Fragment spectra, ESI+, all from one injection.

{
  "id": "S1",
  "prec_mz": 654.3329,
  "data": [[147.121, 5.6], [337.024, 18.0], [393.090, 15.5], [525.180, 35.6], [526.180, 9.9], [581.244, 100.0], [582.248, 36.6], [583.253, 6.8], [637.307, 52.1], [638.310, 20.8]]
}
Tentative composition C33H54NO8P2+. This spectrum alone may not be enough to confirm it. It comes off at 8.1 min.

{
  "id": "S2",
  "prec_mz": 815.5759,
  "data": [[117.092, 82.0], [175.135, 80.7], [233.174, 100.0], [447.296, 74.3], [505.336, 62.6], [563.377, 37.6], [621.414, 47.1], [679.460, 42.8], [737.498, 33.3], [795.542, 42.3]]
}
Tentative composition C40H84N2O12P+. Another ion of the same compound would help confirm this. It comes off at 9.0 min.
Assigned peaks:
505.336 C26H49O9+
233.174 C12H25O4+

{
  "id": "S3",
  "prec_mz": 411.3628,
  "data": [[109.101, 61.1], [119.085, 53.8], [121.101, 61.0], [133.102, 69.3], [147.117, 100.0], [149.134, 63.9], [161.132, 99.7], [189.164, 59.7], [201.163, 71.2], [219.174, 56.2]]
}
Tentative composition C29H47O+. It comes off at 8.2 min.
Assigned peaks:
219.174 C15H23O+
201.163 C15H21+
161.132 C12H17+
147.117 C11H15+
133.102 C10H13+
121.101 C9H13+
119.085 C9H11+
109.101 C8H13+

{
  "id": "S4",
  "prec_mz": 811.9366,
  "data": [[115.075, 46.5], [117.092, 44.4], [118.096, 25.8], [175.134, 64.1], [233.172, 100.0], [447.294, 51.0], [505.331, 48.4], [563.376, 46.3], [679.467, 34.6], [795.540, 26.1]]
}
Low-mass fragments fit 118.096 C4H12N3O+, 115.075 C6H11O2+. No confident formula. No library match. It comes off at 9.0 min.

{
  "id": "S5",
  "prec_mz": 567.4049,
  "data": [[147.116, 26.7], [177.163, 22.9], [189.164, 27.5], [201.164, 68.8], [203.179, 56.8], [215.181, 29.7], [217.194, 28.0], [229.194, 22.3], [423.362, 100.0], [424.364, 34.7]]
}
Tentative composition C36H55O5+. It comes off at 7.8 min.
Assigned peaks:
423.362 C30H47O+
229.194 C17H25+
217.194 C16H25+
203.179 C15H23+
189.164 C14H21+
177.163 C13H21+
147.116 C11H15+
Chance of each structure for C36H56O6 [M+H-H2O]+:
CC1=C(O)C(=O)CC(OC2CC(C)(C)CC3C4=CCC5C6(C)CCC(O)C(C)(CO)C6CCC5(C)C4(C)CCC23C)O1 (14%)
other (86%)

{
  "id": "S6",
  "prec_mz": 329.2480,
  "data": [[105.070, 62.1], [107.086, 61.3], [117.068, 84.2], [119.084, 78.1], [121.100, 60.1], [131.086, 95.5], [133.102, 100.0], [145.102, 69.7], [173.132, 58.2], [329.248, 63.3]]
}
The ion is C22H33O2+. This scan alone may not settle the call. It comes off at 7.8 min.

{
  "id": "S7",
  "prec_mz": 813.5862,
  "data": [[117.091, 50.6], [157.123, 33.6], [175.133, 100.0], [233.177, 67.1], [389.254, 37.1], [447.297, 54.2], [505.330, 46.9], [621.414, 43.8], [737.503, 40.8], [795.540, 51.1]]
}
Low-mass fragments fit 117.091 C6H13O2+. No confident formula. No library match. It comes off at 9.0 min.

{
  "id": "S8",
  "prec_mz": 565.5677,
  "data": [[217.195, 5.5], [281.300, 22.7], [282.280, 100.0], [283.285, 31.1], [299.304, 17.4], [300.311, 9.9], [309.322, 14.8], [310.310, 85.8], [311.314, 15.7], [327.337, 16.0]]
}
Likely N-[2-(hexadecanoylamino)ethyl]octadecanamide, CCCCCCCCCCCCCCCCCC(=O)NCCNC(=O)CCCCCCCCCCCCCCC or a close isomer (C36H72N2O2, [M+H]+). This scan alone may not settle the call. It comes off at 8.9 min.
Assigned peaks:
327.337 C20H43N2O+
310.310 C20H40NO+
299.304 C18H39N2O+
282.280 C18H36NO+
217.195 C16H25+
Chance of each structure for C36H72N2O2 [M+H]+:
N-[2-(hexadecanoylamino)ethyl]octadecanamide, CCCCCCCCCCCCCCCCCC(=O)NCCNC(=O)CCCCCCCCCCCCCCC (74%)
other (26%)

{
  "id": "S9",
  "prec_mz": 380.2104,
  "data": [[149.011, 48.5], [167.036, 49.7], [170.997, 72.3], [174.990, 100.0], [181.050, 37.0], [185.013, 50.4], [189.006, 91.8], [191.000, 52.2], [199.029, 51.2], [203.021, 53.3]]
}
Reads as metal adduct ion. It comes off at 8.4 min.

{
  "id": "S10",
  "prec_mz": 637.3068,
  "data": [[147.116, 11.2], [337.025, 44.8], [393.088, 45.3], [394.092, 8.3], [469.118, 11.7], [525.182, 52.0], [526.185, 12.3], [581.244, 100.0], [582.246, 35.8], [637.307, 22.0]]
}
Tentative composition C33H51O8P2+. It comes off at 8.1 min.
Assigned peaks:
637.307 precursor
581.244 C29H43O8P2+ (C4H8 lost)
337.025 C18H10O5P+
147.116 C11H15+
Chance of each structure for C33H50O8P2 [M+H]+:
CC(C)(C)c1ccc(OP2(=O)OCC3(CO2)COP(=O)(Oc2ccc(C(C)(C)C)cc2C(C)(C)C)OC3)c(C(C)(C)C)c1 (47%)
other (53%)

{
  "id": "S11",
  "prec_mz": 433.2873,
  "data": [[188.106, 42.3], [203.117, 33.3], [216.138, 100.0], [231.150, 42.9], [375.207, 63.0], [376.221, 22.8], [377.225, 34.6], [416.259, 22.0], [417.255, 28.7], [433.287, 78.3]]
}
Losses from the precursor: NH3 to 416.259, C4H8 to 377.225. No confident formula. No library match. It comes off at 8.6 min.

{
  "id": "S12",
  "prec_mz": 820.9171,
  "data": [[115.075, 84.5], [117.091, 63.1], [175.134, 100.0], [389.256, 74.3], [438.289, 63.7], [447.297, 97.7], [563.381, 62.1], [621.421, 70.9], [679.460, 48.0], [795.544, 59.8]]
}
Low-mass fragments fit 117.091 C6H13O2+, 115.075 C6H11O2+. No confident formula. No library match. It comes off at 8.9 min.

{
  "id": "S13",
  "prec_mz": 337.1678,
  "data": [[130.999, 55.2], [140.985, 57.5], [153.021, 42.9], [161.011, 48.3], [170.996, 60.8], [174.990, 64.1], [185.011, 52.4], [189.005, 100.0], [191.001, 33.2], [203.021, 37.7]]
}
Reads as metal adduct ion. It comes off at 7.9 min.

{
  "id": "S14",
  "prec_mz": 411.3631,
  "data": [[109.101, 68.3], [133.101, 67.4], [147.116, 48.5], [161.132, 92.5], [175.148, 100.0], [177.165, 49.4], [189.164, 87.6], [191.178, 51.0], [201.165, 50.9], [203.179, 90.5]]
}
C29H47O+; most likely C29H46O as [M+H]+. No structure assigned. It comes off at 8.1 min.
Assigned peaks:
203.179 C15H23+
191.178 C14H23+
175.148 C13H19+
161.132 C12H17+
147.116 C11H15+
133.101 C10H13+
109.101 C8H13+
Chance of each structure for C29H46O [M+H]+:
CC1(C)CCC2CCC3(C)C(=CCC4C5(C)CCC(=O)C(C)(C)C5CCC43C)C2C1 (29%)
CC1CCC2(C)CCC3(C)C(=CCC4C5(C)CCC(=O)C(C)C5CCC43C)C2C1C (3%)
other (68%)

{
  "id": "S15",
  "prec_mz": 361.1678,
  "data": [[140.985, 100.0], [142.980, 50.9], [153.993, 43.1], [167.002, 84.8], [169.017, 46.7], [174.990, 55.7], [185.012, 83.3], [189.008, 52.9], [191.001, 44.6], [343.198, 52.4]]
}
Reads as metal adduct ion. It comes off at 7.9 min.

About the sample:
Species: Mus musculus
Acquired on: impact
Sample metadata: method: C18 RP-UHPLC, Bruker Maxis Impact, positive ESI; health: healthy; extract: methanol-water (1:1); material: caecum tissue
Title: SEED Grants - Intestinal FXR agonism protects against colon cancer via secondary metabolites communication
Tags: SEED Grants, Mouse, GNPS, Metabolomics
